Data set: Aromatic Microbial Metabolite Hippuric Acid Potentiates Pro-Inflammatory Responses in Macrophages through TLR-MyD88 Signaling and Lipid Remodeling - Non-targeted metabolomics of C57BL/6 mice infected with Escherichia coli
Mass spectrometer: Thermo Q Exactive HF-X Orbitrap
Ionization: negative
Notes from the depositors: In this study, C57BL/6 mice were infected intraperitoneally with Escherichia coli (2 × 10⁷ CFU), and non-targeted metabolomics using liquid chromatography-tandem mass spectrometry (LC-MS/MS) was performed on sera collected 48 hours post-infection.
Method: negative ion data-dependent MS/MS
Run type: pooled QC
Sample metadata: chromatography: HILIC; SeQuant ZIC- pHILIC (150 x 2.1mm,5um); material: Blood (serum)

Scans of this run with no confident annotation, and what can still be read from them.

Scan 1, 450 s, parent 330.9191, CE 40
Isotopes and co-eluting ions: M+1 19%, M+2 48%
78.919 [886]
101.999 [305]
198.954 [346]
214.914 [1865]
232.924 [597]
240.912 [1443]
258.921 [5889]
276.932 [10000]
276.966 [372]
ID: Likely inorganic or metal-containing ion. Estimated probability 0.80.

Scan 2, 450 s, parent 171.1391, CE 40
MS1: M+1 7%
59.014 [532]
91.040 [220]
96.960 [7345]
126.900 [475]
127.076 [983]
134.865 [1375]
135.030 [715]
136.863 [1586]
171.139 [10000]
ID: Fragments: 127.076 C7H11O2-, 59.014 C2H3O2-. Ion C10H19O2-, likely [M-H]- of C10H20O2; structure open.

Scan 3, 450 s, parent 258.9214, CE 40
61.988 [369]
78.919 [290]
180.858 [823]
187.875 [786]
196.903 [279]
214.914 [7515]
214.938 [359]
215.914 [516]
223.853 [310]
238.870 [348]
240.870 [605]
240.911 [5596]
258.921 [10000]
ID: Likely inorganic or metal-containing ion. Estimated probability 0.80.

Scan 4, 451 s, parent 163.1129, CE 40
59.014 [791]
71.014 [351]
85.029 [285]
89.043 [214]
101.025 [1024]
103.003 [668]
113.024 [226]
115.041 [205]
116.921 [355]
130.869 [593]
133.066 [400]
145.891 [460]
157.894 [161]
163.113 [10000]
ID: Ion C11H15O-, likely [M-H]- of C11H16O; structure open. The spectrum may be mixed.

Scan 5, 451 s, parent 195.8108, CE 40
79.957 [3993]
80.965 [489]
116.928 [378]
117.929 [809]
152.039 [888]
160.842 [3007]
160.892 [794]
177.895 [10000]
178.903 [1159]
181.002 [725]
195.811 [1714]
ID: Likely inorganic or metal-containing ion. Estimated probability 0.80. The spectrum may be mixed.

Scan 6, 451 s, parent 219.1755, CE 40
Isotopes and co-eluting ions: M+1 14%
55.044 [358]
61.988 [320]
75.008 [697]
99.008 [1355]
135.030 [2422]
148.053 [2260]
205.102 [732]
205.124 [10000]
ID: Tentative composition C15H23O-. This scan alone may not settle the call. Some main peaks are unassigned, so the spectrum may be mixed.

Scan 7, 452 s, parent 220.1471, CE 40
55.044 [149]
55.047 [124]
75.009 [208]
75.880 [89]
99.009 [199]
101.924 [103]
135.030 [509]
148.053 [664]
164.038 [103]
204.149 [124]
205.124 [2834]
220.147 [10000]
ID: No confident formula. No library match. The spectrum may be mixed.

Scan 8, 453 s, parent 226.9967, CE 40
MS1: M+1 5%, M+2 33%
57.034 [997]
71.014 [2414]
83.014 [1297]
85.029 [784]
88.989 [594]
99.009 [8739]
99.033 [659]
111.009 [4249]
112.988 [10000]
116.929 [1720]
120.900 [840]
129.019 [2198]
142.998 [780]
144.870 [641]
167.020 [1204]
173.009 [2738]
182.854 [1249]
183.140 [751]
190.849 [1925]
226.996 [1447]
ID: Fragments: 173.009 C6H5O6-, 112.988 C4HO4-, 111.009 C5H3O3-, 99.009 C4H3O3-. Ion C6H8ClO7-, likely [M-H]- of C6H9ClO7; structure open. Estimated probability 0.78.
Ranked candidates: O=C1OC(C(O)CO)C2(O)OC12O as [M+Cl]-, p=0.08; 5-[(1S)-1,2-dihydroxyethyl]-4-hydroperoxyoxolane-2,3-dione, O=C1OC(C(O)CO)C(OO)C1=O as [M+Cl]-, p=0.07; 5-[(1S)-1,2-dihydroxyethyl]-3,3-dihydroxyoxolane-2,4-dione, O=C1OC(C(O)CO)C(=O)C1(O)O as [M+Cl]-, p=0.06; O=C(O)C(O)C(O)C(Cl)C(O)C(=O)O as [M-H]- (in silico), p=0.04; not listed, p=0.75
